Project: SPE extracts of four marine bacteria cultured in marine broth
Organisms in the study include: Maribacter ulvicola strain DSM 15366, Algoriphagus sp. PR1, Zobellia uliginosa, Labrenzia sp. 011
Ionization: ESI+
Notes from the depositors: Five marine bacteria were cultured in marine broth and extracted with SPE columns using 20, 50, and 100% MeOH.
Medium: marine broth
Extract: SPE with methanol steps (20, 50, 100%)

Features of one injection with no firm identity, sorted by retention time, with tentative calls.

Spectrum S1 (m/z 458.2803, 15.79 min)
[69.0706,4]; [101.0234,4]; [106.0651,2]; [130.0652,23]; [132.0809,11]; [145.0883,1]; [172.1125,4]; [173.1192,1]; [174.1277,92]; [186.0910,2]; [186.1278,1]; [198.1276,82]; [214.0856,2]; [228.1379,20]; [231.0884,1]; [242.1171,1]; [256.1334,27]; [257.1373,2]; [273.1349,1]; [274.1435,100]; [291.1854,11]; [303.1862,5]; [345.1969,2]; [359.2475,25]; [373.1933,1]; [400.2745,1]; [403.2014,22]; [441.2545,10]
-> By mass alone: 174.1277 C12H16N+, 132.0809 C9H10N+, 130.0652 C9H8N+. Candidate ion formulas, none certain: C26H37FN3O3+ (92% of fragment height). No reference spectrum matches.

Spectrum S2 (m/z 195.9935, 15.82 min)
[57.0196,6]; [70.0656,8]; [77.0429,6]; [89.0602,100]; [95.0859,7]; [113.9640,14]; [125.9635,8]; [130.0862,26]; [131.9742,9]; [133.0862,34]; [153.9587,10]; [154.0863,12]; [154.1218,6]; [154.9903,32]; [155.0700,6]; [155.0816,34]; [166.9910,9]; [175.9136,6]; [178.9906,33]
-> No confident formula. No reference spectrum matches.

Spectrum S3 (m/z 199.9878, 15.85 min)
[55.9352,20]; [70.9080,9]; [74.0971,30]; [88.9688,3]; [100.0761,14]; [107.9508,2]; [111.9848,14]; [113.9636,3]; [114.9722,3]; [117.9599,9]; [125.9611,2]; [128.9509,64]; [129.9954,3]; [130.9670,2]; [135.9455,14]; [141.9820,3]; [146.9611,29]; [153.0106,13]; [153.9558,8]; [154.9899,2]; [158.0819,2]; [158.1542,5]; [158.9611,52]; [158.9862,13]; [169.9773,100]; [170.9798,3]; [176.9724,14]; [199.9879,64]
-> Likely inorganic or metal-containing ion. Confidence 0.80.

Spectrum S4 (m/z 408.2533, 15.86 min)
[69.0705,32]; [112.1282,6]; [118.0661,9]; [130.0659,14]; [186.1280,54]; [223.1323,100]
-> Tentative composition C26H34NO3+. Confidence 0.52.
Peak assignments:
m/z 223.1323 C13H19O3+
m/z 186.1280 C13H16N+
m/z 130.0659 C9H8N+
m/z 118.0661 C8H8N+
m/z 69.0705 C5H9+

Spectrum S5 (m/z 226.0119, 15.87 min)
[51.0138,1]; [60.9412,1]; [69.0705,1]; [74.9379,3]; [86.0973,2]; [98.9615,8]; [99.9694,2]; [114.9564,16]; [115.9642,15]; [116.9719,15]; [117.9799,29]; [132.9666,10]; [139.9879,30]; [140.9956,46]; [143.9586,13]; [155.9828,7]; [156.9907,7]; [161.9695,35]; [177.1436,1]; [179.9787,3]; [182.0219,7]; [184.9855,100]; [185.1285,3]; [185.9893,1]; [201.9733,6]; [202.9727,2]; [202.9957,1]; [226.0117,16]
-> Likely inorganic or metal-containing ion. Confidence 0.80.

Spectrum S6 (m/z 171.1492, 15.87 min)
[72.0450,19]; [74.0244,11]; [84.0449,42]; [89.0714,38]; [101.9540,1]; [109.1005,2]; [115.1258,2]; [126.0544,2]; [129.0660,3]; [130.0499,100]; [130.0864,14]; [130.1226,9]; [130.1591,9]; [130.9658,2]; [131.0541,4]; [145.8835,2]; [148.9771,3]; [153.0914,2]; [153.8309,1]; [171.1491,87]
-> Tentative composition C9H19N2O+.

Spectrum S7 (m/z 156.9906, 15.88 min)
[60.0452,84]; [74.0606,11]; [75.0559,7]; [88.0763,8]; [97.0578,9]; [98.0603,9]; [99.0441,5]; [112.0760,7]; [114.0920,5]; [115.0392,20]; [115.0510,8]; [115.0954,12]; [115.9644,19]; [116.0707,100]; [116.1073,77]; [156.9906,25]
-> No confident formula. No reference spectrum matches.

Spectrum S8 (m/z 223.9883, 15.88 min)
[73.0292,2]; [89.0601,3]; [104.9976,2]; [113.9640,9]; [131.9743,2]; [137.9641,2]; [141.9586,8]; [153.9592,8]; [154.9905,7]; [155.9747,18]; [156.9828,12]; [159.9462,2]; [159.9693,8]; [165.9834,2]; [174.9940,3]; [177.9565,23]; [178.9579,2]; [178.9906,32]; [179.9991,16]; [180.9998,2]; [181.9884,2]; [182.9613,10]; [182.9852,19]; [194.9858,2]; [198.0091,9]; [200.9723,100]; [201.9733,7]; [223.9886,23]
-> Likely inorganic or metal-containing ion. Confidence 0.80.
